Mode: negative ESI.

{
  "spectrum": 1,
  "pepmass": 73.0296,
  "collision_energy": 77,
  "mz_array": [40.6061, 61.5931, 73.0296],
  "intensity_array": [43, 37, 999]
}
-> Tentative composition C3H5O2-. A better scan would help confirm this. Retention 7.0 min.

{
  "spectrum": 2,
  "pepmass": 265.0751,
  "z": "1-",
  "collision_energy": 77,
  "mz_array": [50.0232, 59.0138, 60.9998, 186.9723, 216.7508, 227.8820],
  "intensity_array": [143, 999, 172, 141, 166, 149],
  "ann": ["", "C2H3O2-", "", "", "", ""]
}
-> Ion C10H17O6S-, likely [M-H]- of C10H18O6S; structure open. A better scan would help confirm this. Confidence 0.80. Retention 7.0 min.

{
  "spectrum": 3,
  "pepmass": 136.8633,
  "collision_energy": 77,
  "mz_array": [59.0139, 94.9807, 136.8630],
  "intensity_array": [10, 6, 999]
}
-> Reads as inorganic or metal-containing ion. A better scan would help confirm this. Confidence 0.76. Retention 7.0 min.

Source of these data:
Acquired on: Thermo Orbitrap Exploris 240
Run type: blank
Sample metadata: material: Bacterial cells
Study: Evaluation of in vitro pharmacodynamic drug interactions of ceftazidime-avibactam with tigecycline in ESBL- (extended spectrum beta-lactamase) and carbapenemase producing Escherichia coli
